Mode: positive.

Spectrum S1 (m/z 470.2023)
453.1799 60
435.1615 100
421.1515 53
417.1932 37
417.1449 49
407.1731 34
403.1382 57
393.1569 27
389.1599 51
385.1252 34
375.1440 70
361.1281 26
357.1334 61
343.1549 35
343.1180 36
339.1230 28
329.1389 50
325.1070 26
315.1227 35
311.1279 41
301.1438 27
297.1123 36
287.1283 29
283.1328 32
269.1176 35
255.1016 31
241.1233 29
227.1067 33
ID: Likely formula C22H28O10 ([M+NH4]+, ion C22H32NO10+). Estimated probability 0.97. Eluted at 5.9 min.
Peak assignments: m/z 227.1067 C15H15O2+ | m/z 241.1233 C16H17O2+ | m/z 255.1016 C16H15O3+ | m/z 287.1283 C17H19O4+ (loss of C5H13NO6) | m/z 301.1438 C18H21O4+ (loss of C4H11NO6) | m/z 311.1279 C19H19O4+ (loss of C3H13NO6) | m/z 329.1389 C19H21O5+ (loss of C3H11NO5) | m/z 339.1230 C20H19O5+ (loss of C2H13NO5) | m/z 343.1180 C19H19O6+ (loss of C3H13NO4) | m/z 343.1549 C20H23O5+ (loss of C2H9NO5) | m/z 357.1334 C20H21O6+ (loss of C2H11NO4) | m/z 375.1440 C20H23O7+ (loss of C2H9NO3) | m/z 389.1599 C21H25O7+ (loss of CH7NO3) | m/z 421.1515 C21H25O9+ (loss of CH7NO)

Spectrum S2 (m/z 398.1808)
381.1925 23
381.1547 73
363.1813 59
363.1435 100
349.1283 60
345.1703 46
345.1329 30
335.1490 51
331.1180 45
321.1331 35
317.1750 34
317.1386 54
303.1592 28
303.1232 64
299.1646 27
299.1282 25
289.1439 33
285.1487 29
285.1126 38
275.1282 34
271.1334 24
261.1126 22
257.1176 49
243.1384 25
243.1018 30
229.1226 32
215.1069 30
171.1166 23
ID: Likely formula C19H24O8 ([M+NH4]+, ion C19H28NO8+). Estimated probability 0.98. Eluted at 6.0 min.
Peak assignments: m/z 171.1166 C13H15+ | m/z 215.1069 C14H15O2+ (loss of C5H13NO6) | m/z 229.1226 C15H17O2+ (loss of C4H11NO6) | m/z 243.1384 C16H19O2+ (loss of C3H9NO6) | m/z 257.1176 C16H17O3+ (loss of C3H11NO5) | m/z 261.1126 C15H17O4+ (loss of C4H11NO4) | m/z 271.1334 C17H19O3+ (loss of C2H9NO5) | m/z 275.1282 C16H19O4+ (loss of C3H9NO4) | m/z 285.1126 C17H17O4+ (loss of C2H11NO4) | m/z 285.1487 C18H21O3+ (loss of CH7NO5) | m/z 289.1439 C17H21O4+ (loss of C2H7NO4) | m/z 299.1282 C18H19O4+ (loss of CH9NO4) | m/z 303.1232 C17H19O5+ (loss of C2H9NO3) | m/z 303.1592 C18H23O4+ (loss of CH5NO4) | m/z 317.1386 C18H21O5+ (loss of CH7NO3) | m/z 331.1180 C18H19O6+ (loss of CH9NO2) | m/z 335.1490 C18H23O6+ (loss of CH5NO2) | m/z 349.1283 C18H21O7+ (loss of CH7NO) | m/z 381.1547 C19H25O8+ (loss of NH3)

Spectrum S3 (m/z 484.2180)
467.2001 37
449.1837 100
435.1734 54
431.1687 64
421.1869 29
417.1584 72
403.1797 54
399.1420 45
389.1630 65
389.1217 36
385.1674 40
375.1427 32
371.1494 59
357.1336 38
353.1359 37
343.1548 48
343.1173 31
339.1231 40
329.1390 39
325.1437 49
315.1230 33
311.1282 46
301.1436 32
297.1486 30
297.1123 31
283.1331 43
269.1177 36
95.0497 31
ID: Likely formula C23H30O10 ([M+NH4]+, ion C23H34NO10+). Eluted at 6.1 min.

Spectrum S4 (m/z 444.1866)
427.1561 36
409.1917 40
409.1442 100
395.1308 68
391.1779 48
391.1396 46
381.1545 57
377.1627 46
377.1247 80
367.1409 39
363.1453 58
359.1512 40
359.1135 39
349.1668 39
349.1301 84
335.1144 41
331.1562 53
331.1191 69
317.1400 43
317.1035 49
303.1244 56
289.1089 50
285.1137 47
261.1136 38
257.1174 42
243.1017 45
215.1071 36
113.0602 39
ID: Likely formula C20H26O10 ([M+NH4]+, ion C20H30NO10+). Estimated probability 0.95. Eluted at 5.8 min.
Peak assignments: m/z 113.0602 C6H9O2+ | m/z 215.1071 C14H15O2+ | m/z 243.1017 C15H15O3+ | m/z 261.1136 C15H17O4+ (loss of C5H13NO6) | m/z 285.1137 C17H17O4+ (loss of C3H13NO6) | m/z 303.1244 C17H19O5+ (loss of C3H11NO5) | m/z 317.1035 C17H17O6+ (loss of C3H13NO4) | m/z 317.1400 C18H21O5+ (loss of C2H9NO5) | m/z 331.1191 C18H19O6+ (loss of C2H11NO4) | m/z 335.1144 C17H19O7+ (loss of C3H11NO3) | m/z 349.1301 C18H21O7+ (loss of C2H9NO3) | m/z 359.1135 C19H19O7+ (loss of CH11NO3) | m/z 363.1453 C19H23O7+ (loss of CH7NO3) | m/z 367.1409 C18H23O8+ (loss of C2H7NO2) | m/z 377.1247 C19H21O8+ (loss of CH9NO2) | m/z 381.1545 C19H25O8+ (loss of CH5NO2) | m/z 391.1396 C20H23O8+ (loss of 2 H2O + NH3)

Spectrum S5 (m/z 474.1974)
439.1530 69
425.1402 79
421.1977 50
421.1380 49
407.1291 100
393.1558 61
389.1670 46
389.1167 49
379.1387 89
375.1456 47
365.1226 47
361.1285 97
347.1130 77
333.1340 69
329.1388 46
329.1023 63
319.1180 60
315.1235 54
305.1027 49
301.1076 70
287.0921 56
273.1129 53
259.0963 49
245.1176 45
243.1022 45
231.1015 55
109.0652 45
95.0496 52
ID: Ion formula probably C21H32NO11+. Estimated probability 0.75. Eluted at 5.9 min.
Peak assignments: m/z 95.0496 C6H7O+ | m/z 109.0652 C7H9O+ | m/z 231.1015 C14H15O3+ | m/z 243.1022 C15H15O3+ | m/z 245.1176 C15H17O3+ | m/z 259.0963 C15H15O4+ | m/z 315.1235 C18H19O5+ (loss of C3H13NO6) | m/z 329.1023 C18H17O6+ (loss of C3H15NO5) | m/z 329.1388 C19H21O5+ (loss of C2H11NO6) | m/z 333.1340 C18H21O6+ (loss of C3H11NO5) | m/z 347.1130 C18H19O7+ (loss of C3H13NO4) | m/z 361.1285 C19H21O7+ (loss of C2H11NO4) | m/z 375.1456 C20H23O7+ (loss of CH9NO4) | m/z 393.1558 C20H25O8+ (loss of CH7NO3)

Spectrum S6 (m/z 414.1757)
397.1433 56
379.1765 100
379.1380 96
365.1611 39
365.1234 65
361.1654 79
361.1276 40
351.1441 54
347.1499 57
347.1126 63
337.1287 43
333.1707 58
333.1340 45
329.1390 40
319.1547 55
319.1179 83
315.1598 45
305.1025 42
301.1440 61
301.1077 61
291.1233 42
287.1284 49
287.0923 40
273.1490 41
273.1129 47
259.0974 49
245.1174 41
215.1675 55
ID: Ion formula C19H28NO9+; adduct and structure open. Estimated probability 1.00. Eluted at 5.9 min.
Peak assignments: m/z 215.1675 C15H21N+• | m/z 245.1174 C15H17O3+ (loss of C4H11NO6) | m/z 273.1129 C16H17O4+ (loss of C3H11NO5) | m/z 273.1490 C17H21O3+ (loss of C2H7NO6) | m/z 287.0923 C16H15O5+ (loss of C3H13NO4) | m/z 287.1284 C17H19O4+ (loss of C2H9NO5) | m/z 291.1233 C16H19O5+ (loss of C3H9NO4) | m/z 301.1077 C17H17O5+ (loss of C2H11NO4) | m/z 301.1440 C18H21O4+ (loss of CH7NO5) | m/z 305.1025 C16H17O6+ (loss of C3H11NO3) | m/z 319.1179 C17H19O6+ (loss of C2H9NO3) | m/z 319.1547 C18H23O5+ (loss of CH5NO4) | m/z 333.1340 C18H21O6+ (loss of CH7NO3) | m/z 337.1287 C17H21O7+ (loss of C2H7NO2) | m/z 347.1126 C18H19O7+ (loss of CH9NO2) | m/z 351.1441 C18H23O7+ (loss of CH5NO2) | m/z 365.1234 C18H21O8+ (loss of CH7NO)

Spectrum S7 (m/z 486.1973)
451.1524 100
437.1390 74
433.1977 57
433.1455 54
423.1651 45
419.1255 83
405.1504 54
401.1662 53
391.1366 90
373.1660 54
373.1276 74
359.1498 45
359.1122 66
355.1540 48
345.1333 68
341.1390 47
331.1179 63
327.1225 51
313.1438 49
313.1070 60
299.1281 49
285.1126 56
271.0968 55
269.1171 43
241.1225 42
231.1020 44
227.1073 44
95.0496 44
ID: Likely formula C22H28O11 ([M+NH4]+, ion C22H32NO11+). Eluted at 5.9 min.

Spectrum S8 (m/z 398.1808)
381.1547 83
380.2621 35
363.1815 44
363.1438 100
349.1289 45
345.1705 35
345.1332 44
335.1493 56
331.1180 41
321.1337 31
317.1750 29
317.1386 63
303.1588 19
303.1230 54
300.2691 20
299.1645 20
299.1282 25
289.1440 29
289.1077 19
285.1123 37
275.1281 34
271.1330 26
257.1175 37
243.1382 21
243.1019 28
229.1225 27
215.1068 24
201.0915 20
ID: Likely formula C19H24O8 ([M+NH4]+, ion C19H28NO8+). Estimated probability 0.99. Eluted at 5.8 min.
Peak assignments: m/z 201.0915 C13H13O2+ (loss of C6H15NO6) | m/z 215.1068 C14H15O2+ (loss of C5H13NO6) | m/z 229.1225 C15H17O2+ (loss of C4H11NO6) | m/z 243.1382 C16H19O2+ (loss of C3H9NO6) | m/z 257.1175 C16H17O3+ (loss of C3H11NO5) | m/z 271.1330 C17H19O3+ (loss of C2H9NO5) | m/z 275.1281 C16H19O4+ (loss of C3H9NO4) | m/z 285.1123 C17H17O4+ (loss of C2H11NO4) | m/z 289.1077 C16H17O5+ (loss of C3H11NO3) | m/z 289.1440 C17H21O4+ (loss of C2H7NO4) | m/z 299.1282 C18H19O4+ (loss of CH9NO4) | m/z 303.1230 C17H19O5+ (loss of C2H9NO3) | m/z 317.1386 C18H21O5+ (loss of CH7NO3) | m/z 321.1337 C17H21O6+ (loss of C2H7NO2) | m/z 331.1180 C18H19O6+ (loss of CH9NO2) | m/z 335.1493 C18H23O6+ (loss of CH5NO2) | m/z 349.1289 C18H21O7+ (loss of CH7NO) | m/z 381.1547 C19H25O8+ (loss of NH3)

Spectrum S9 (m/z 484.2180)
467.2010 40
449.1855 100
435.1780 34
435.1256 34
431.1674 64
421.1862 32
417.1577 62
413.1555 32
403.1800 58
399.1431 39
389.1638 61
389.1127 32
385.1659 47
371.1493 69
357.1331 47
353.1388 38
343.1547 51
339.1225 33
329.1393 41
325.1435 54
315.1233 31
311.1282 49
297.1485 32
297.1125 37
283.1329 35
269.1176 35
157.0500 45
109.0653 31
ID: Ion formula C23H34NO10+; adduct and structure open. Eluted at 5.9 min.

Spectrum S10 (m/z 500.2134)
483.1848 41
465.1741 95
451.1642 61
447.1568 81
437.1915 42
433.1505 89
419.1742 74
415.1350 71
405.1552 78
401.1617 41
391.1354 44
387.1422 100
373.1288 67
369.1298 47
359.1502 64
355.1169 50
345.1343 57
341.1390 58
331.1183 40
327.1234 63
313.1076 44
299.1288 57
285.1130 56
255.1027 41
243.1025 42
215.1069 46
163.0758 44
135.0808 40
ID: Ion formula probably C23H34NO11+. Estimated probability 0.69. Eluted at 5.9 min.
Peak assignments: m/z 135.0808 C9H11O+ | m/z 163.0758 C10H11O2+ | m/z 215.1069 C14H15O2+ | m/z 243.1025 C15H15O3+ | m/z 255.1027 C16H15O3+ | m/z 341.1390 C20H21O5+ (loss of C3H13NO6) | m/z 359.1502 C20H23O6+ (loss of C3H11NO5) | m/z 373.1288 C20H21O7+ (loss of C3H13NO4) | m/z 401.1617 C22H25O7+ (loss of CH9NO4) | m/z 405.1552 C21H25O8+ (loss of C2H9NO3) | m/z 433.1505 C22H25O9+ (loss of CH9NO2) | m/z 437.1915 C18H31NO11+•

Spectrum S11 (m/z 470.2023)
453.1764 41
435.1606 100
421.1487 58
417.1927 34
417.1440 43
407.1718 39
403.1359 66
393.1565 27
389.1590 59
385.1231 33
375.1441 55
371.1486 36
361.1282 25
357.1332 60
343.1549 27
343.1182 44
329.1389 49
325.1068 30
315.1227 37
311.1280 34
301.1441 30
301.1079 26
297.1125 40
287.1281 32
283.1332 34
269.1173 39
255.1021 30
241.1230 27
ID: Likely formula C22H28O10 ([M+NH4]+, ion C22H32NO10+). Estimated probability 0.97. Eluted at 5.9 min.
Peak assignments: m/z 241.1230 C16H17O2+ | m/z 255.1021 C16H15O3+ | m/z 287.1281 C17H19O4+ (loss of C5H13NO6) | m/z 301.1441 C18H21O4+ (loss of C4H11NO6) | m/z 311.1280 C19H19O4+ (loss of C3H13NO6) | m/z 329.1389 C19H21O5+ (loss of C3H11NO5) | m/z 343.1182 C19H19O6+ (loss of C3H13NO4) | m/z 343.1549 C20H23O5+ (loss of C2H9NO5) | m/z 375.1441 C20H23O7+ (loss of C2H9NO3) | m/z 393.1565 C20H25O8+ (loss of C2H7NO2) | m/z 407.1718 C21H27O8+ (loss of CH5NO2) | m/z 453.1764 C22H29O10+ (loss of NH3)

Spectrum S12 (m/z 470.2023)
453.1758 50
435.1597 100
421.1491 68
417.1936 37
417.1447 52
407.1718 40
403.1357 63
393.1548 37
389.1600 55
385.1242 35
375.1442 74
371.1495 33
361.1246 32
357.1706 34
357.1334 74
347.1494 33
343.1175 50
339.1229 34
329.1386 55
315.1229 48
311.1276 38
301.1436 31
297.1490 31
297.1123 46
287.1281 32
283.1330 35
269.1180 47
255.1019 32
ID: Likely formula C22H28O10 ([M+NH4]+, ion C22H32NO10+). Estimated probability 0.96. Eluted at 6.1 min.
Peak assignments: m/z 255.1019 C16H15O3+ | m/z 287.1281 C17H19O4+ (loss of C5H13NO6) | m/z 297.1490 C19H21O3+ (loss of C3H11NO7) | m/z 301.1436 C18H21O4+ (loss of C4H11NO6) | m/z 329.1386 C19H21O5+ (loss of C3H11NO5) | m/z 339.1229 C20H19O5+ (loss of C2H13NO5) | m/z 347.1494 C19H23O6+ (loss of C3H9NO4) | m/z 357.1334 C20H21O6+ (loss of C2H11NO4) | m/z 357.1706 C21H25O5+ (loss of CH7NO5) | m/z 371.1495 C21H23O6+ (loss of CH9NO4) | m/z 375.1442 C20H23O7+ (loss of C2H9NO3) | m/z 389.1600 C21H25O7+ (loss of CH7NO3) | m/z 393.1548 C20H25O8+ (loss of C2H7NO2) | m/z 407.1718 C21H27O8+ (loss of CH5NO2) | m/z 453.1758 C22H29O10+ (loss of NH3)

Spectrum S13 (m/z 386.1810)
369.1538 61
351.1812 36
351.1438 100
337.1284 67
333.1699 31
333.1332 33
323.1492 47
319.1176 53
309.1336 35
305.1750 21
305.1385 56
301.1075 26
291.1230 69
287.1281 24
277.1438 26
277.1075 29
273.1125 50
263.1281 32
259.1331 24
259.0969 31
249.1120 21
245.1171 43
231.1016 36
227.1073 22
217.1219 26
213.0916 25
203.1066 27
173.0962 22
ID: Likely formula C18H24O8 ([M+NH4]+, ion C18H28NO8+). Estimated probability 0.99. Eluted at 6.0 min.
Peak assignments: m/z 173.0962 C12H13O+ | m/z 203.1066 C13H15O2+ (loss of C5H13NO6) | m/z 227.1073 C15H15O2+ (loss of C3H13NO6) | m/z 245.1171 C15H17O3+ (loss of C3H11NO5) | m/z 249.1120 C14H17O4+ (loss of C4H11NO4) | m/z 259.0969 C15H15O4+ (loss of C3H13NO4) | m/z 259.1331 C16H19O3+ (loss of C2H9NO5) | m/z 263.1281 C15H19O4+ (loss of C3H9NO4) | m/z 273.1125 C16H17O4+ (loss of C2H11NO4) | m/z 277.1075 C15H17O5+ (loss of C3H11NO3) | m/z 277.1438 C16H21O4+ (loss of C2H7NO4) | m/z 287.1281 C17H19O4+ (loss of CH9NO4) | m/z 291.1230 C16H19O5+ (loss of C2H9NO3) | m/z 301.1075 C17H17O5+ (loss of CH11NO3) | m/z 305.1385 C17H21O5+ (loss of CH7NO3) | m/z 309.1336 C16H21O6+ (loss of C2H7NO2) | m/z 319.1176 C17H19O6+ (loss of CH9NO2) | m/z 323.1492 C17H23O6+ (loss of CH5NO2) | m/z 337.1284 C17H21O7+ (loss of CH7NO)

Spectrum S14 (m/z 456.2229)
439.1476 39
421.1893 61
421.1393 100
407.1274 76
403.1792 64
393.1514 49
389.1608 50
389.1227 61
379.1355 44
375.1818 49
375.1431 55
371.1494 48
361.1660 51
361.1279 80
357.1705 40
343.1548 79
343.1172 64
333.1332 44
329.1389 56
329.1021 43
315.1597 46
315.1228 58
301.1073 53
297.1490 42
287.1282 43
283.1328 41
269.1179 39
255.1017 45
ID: Likely formula C22H30O9 ([M+NH4]+, ion C22H34NO9+). Eluted at 6.1 min.

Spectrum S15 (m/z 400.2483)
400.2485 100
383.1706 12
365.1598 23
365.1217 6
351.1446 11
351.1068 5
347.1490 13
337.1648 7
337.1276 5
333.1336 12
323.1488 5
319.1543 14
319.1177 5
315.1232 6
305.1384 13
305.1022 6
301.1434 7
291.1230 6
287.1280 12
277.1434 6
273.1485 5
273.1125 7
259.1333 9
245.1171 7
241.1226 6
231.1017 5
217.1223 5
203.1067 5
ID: Ion formula probably C24H34NO4+. Eluted at 5.9 min.

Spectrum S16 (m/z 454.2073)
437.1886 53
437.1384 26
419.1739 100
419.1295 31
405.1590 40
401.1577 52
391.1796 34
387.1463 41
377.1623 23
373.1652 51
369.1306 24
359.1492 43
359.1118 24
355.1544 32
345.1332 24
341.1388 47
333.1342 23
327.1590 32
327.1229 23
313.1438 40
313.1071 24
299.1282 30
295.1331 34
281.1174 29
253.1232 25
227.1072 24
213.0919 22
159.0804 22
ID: Ion formula C22H32NO9+; adduct and structure open. This scan alone may not settle the call. Eluted at 5.8 min.

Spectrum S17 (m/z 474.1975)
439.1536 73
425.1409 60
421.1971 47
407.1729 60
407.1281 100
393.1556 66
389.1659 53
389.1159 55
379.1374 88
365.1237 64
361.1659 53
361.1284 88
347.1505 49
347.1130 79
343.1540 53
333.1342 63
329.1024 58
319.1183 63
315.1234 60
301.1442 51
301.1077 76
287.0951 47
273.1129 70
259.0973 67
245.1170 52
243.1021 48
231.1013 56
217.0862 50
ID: Ion formula probably C21H32NO11+. Estimated probability 0.75. Eluted at 6.1 min.
Peak assignments: m/z 217.0862 C13H13O3+ | m/z 231.1013 C14H15O3+ | m/z 243.1021 C15H15O3+ | m/z 259.0973 C15H15O4+ | m/z 301.1442 C18H21O4+ (loss of C3H11NO7) | m/z 315.1234 C18H19O5+ (loss of C3H13NO6) | m/z 329.1024 C18H17O6+ (loss of C3H15NO5) | m/z 333.1342 C18H21O6+ (loss of C3H11NO5) | m/z 347.1130 C18H19O7+ (loss of C3H13NO4) | m/z 347.1505 C19H23O6+ (loss of C2H9NO5) | m/z 361.1284 C19H21O7+ (loss of C2H11NO4) | m/z 361.1659 C20H25O6+ (loss of CH7NO5) | m/z 365.1237 C18H21O8+ (loss of C3H11NO3) | m/z 393.1556 C20H25O8+ (loss of CH7NO3)

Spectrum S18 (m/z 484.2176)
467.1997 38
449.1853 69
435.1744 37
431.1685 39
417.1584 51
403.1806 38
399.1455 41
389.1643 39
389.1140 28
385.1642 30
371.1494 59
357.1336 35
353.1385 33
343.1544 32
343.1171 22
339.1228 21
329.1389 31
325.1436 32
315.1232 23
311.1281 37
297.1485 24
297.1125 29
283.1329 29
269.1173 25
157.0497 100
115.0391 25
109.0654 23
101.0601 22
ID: Likely formula C23H30O10 ([M+NH4]+, ion C23H34NO10+). Eluted at 6.0 min.

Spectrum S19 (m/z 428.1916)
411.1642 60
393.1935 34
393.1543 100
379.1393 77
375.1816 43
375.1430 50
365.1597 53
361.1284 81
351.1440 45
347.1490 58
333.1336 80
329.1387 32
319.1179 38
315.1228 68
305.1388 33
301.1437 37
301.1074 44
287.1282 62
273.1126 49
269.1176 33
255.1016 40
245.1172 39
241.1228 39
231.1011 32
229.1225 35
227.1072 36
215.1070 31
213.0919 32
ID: Likely formula C20H26O9 ([M+NH4]+, ion C20H30NO9+). Estimated probability 0.96. Eluted at 6.0 min.
Peak assignments: m/z 213.0919 C14H13O2+ | m/z 215.1070 C14H15O2+ | m/z 227.1072 C15H15O2+ | m/z 229.1225 C15H17O2+ (loss of C5H13NO7) | m/z 245.1172 C15H17O3+ (loss of C5H13NO6) | m/z 269.1176 C17H17O3+ (loss of C3H13NO6) | m/z 287.1282 C17H19O4+ (loss of C3H11NO5) | m/z 301.1074 C17H17O5+ (loss of C3H13NO4) | m/z 301.1437 C18H21O4+ (loss of C2H9NO5) | m/z 305.1388 C17H21O5+ (loss of C3H9NO4) | m/z 315.1228 C18H19O5+ (loss of C2H11NO4) | m/z 319.1179 C17H19O6+ (loss of C3H11NO3) | m/z 329.1387 C19H21O5+ (loss of CH9NO4) | m/z 333.1336 C18H21O6+ (loss of C2H9NO3) | m/z 347.1490 C19H23O6+ (loss of CH7NO3) | m/z 351.1440 C18H23O7+ (loss of C2H7NO2) | m/z 361.1284 C19H21O7+ (loss of CH9NO2) | m/z 365.1597 C19H25O7+ (loss of CH5NO2) | m/z 379.1393 C19H23O8+ (loss of CH7NO)

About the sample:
Source given for the study: environmental samples
MS platform: Q Exactive
Preparation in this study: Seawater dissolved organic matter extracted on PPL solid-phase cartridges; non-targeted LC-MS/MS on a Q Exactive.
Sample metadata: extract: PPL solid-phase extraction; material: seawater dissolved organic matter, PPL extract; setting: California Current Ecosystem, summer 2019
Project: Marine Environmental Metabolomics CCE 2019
